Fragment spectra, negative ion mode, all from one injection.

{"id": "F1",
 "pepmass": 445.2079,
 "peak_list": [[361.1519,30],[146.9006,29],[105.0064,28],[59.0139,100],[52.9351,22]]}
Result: Best ion formula, uncertain: C21H33O10-. A better scan would help confirm this. The spectrum may be mixed. RT = 1033 s Energy setting: 30.

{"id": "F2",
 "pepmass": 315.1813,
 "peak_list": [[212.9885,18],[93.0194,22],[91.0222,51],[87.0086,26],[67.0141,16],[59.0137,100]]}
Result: The ion is C16H27O6-. A better scan would help confirm this. The spectrum may be mixed. RT = 1034 s Energy setting: 30.

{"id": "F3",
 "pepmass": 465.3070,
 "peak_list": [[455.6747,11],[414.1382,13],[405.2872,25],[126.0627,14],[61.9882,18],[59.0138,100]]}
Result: Ranked ion formulas (unconfirmed): C24H41N4O5-, score 0.09. Losses from the precursor: C2H4O2 to 405.2872. RT = 1032 s Energy setting: 30.

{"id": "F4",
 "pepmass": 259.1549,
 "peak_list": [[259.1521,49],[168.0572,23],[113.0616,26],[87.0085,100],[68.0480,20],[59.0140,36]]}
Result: Likely formula C13H24O5 ([M-H]-, ion C13H23O5-). The spectrum may be mixed. RT = 1034 s Energy setting: 30.

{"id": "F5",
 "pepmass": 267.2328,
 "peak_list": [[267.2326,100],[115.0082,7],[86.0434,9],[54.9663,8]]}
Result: Best ion formula, uncertain: C17H31O2-. Possibly formed in the source. RT = 1032 s Energy setting: 30.

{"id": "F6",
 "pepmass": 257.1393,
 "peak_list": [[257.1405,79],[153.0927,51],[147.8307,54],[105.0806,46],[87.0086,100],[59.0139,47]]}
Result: Best ion formula, uncertain: C13H21O5-. The spectrum may be mixed. RT = 1033 s Energy setting: 30.

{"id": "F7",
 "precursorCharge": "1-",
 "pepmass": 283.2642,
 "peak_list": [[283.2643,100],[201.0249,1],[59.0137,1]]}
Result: The ion is C18H35O2-. Possibly formed in the source. RT = 1033 s Energy setting: 30.

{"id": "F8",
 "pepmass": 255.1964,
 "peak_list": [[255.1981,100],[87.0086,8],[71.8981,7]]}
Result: The ion is C15H27O3-. A better scan would help confirm this. The spectrum may be mixed. RT = 1031 s Energy setting: 30.

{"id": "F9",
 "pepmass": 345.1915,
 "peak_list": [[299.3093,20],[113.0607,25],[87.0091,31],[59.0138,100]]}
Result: Best ion formula, uncertain: C17H29O7-. The spectrum may be mixed. RT = 1033 s Energy setting: 30.

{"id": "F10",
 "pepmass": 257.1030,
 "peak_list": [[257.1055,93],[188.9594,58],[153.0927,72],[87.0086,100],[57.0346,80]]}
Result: Best ion formula, uncertain: C12H17O6-. RT = 1031 s Energy setting: 30.

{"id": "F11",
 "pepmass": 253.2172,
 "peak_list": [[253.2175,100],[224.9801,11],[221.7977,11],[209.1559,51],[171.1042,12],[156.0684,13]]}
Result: Best ion formula, uncertain: C16H29O2-. The spectrum may be mixed. RT = 1033 s Energy setting: 30.

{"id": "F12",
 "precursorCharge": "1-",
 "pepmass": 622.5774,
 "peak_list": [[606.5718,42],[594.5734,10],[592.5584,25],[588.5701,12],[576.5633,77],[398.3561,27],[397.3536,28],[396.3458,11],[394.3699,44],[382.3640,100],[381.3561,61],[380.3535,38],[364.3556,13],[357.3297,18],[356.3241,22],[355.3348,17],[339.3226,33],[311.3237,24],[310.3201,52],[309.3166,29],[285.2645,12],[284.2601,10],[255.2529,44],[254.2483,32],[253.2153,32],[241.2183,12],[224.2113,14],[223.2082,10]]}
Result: Best ion formula, uncertain: C39H76NO4-. Much of the strong signal is not assigned to this ion. RT = 1031 s Energy setting: 30.

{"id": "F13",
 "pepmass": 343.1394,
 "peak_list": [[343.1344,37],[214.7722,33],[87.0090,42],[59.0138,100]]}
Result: Best ion formula, uncertain: C16H23O8-. The spectrum may be mixed. RT = 1032 s Energy setting: 30.

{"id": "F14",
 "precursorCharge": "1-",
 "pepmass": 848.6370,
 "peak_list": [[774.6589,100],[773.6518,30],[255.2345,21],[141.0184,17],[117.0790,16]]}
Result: Best ion formula, uncertain: C46H91NO10P-. RT = 1032 s Energy setting: 30.

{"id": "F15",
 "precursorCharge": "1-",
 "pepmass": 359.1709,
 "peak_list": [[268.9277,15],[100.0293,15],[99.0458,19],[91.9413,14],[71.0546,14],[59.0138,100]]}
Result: Best ion formula, uncertain: C17H27O8-. The spectrum may be mixed. RT = 1033 s Energy setting: 30.

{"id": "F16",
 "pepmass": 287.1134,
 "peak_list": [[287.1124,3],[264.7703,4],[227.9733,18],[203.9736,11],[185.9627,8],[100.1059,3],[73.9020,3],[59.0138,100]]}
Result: Best ion formula, uncertain: C13H19O7-. This ion alone may not settle the call. The spectrum may be mixed. RT = 1032 s Energy setting: 30.

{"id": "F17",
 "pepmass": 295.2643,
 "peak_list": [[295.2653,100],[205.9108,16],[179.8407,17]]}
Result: The ion is C19H35O2-. Possibly formed in the source. RT = 1034 s Energy setting: 30.

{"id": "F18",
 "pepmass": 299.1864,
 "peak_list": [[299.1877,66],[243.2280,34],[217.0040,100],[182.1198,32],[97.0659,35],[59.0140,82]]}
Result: The ion is C16H27O5-. A better scan would help confirm this. The spectrum may be mixed. RT = 1033 s Energy setting: 30.

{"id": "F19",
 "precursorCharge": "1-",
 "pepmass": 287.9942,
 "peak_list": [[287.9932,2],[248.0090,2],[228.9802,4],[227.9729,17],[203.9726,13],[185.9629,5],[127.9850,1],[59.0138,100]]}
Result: Losses from the precursor: C2H4O2 to 227.9729. RT = 1033 s Energy setting: 30.

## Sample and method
Organism: Caenorhabditis elegans
Instrument: Thermo Orbitrap ID-X Tribrid
Preparation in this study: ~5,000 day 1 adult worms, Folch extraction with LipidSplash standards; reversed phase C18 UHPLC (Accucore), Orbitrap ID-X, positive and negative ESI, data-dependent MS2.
Medium: NGM plates with OP50, 51 mM NaCl
Time: day 1 adult
Genotype: osm-8(dr170) mutant
Method: negative mode lipidomics, C18
Material: whole worms (day 1 adults)
Study: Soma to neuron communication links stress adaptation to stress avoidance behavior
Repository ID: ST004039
